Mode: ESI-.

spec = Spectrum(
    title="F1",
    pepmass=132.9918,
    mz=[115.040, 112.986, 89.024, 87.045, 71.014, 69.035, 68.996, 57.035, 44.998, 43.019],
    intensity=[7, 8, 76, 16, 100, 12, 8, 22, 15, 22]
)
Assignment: Small ions: 71.014 C3H3O2-. Formula: undetermined. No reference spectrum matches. The spectrum may be mixed. RT = 105 s Collision energy 40.

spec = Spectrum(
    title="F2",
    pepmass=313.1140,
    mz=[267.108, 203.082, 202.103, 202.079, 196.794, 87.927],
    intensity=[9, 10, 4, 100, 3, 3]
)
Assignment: The ion is C11H21O10-. This scan alone may not settle the call. Much of the strong signal is not assigned to this ion. RT = 114 s Collision energy 40.

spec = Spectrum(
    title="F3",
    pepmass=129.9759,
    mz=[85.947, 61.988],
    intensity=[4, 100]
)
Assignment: Reads as salt cluster ion (CHNO5Na-). (p = 0.97). RT = 113 s Collision energy 40.

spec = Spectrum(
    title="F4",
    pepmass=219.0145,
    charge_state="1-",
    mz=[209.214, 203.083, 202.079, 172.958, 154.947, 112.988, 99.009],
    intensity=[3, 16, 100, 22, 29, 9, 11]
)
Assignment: Ion formula probably C7H7O8-. Much of the strong signal is not assigned to this ion. RT = 119 s Collision energy 40.

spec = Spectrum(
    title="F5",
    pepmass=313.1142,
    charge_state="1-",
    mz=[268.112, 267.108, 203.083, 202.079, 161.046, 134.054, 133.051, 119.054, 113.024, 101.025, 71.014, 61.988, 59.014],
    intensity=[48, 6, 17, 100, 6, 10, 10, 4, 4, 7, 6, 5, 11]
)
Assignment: Mass differences fit C6H12O6 to 133.051. Ion formula probably C11H21O10-. Much of the strong signal is not assigned to this ion. RT = 110 s Collision energy 40.

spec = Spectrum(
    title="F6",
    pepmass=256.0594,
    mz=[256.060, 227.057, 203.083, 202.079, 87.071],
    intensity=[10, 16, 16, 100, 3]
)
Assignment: Ion formula probably C8H15ClNO6-. This ion alone may not settle the call. Much of the strong signal is not assigned to this ion. RT = 112 s Collision energy 40.

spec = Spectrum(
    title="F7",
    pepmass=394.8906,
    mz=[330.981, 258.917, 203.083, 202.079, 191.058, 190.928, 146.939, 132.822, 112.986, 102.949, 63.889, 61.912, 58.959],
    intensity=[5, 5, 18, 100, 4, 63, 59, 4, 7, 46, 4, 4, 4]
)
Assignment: Reads as inorganic or metal-containing ion. (p = 0.80). RT = 119 s Collision energy 40.

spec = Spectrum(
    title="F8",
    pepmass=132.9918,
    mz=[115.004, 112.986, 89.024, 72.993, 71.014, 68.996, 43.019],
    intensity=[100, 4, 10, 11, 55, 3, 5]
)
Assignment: Small ions: 71.014 C3H3O2-. Formula: undetermined. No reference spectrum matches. The spectrum may be mixed. RT = 118 s Collision energy 40.

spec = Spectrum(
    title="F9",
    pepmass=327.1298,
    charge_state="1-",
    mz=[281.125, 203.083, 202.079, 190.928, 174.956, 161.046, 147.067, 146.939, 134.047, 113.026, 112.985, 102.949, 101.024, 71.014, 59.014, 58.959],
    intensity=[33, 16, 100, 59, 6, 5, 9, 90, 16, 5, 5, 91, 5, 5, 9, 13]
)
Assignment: Mass differences fit CH2O2 to 281.125. Ion formula probably C12H23O10-. Much of the strong signal is not assigned to this ion. RT = 111 s Collision energy 40.

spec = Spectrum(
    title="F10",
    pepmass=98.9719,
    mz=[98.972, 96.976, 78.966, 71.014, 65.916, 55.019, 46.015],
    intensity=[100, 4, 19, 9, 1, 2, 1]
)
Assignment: Reads as inorganic or metal-containing ion. (p = 0.80). RT = 107 s Collision energy 40.

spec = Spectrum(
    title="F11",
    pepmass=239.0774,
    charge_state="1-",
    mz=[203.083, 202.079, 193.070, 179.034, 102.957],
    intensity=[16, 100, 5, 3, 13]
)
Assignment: Ion formula probably C8H15O8-. Much of the strong signal is not assigned to this ion. RT = 106 s Collision energy 40.

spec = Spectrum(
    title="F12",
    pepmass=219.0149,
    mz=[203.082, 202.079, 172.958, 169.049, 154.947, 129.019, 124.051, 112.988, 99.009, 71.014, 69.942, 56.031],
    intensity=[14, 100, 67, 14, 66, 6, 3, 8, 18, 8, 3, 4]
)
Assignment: Ion formula probably C7H7O8-. Much of the strong signal is not assigned to this ion. The spectrum may be mixed. RT = 113 s Collision energy 40.

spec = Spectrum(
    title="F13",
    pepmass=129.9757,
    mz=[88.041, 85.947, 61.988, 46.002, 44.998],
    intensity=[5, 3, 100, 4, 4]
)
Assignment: Reads as salt cluster ion (CHNO5Na-). (p = 0.97). RT = 106 s Collision energy 40.

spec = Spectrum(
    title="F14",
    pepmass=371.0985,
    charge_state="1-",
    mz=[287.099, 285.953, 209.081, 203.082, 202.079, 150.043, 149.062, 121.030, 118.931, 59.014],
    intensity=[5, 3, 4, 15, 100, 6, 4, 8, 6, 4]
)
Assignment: Ion formula probably C16H19O10-. This ion alone may not settle the call. The spectrum may be mixed. RT = 106 s Collision energy 40.

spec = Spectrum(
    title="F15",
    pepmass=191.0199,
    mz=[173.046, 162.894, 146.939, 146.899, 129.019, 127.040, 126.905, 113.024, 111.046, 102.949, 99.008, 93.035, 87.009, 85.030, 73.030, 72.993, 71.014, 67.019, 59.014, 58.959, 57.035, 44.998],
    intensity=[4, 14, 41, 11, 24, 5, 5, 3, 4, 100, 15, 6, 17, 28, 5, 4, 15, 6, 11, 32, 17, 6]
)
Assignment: The ion is C6H7O7-. This scan alone may not settle the call. The spectrum may be mixed. RT = 113 s Collision energy 40.

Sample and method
Acquired on: Thermo Orbitrap Exploris 240
Run type: pooled QC
Run details: tissue factor: Pooled Sample; treatment factor: No Treatment; chromatography: HILIC; Acquity BEH (50 mm length × 2.1 mm i.d. 1.7 µm particle size); material: Plant
Data set: Untargeted analysis of Gastrolobium bilobum
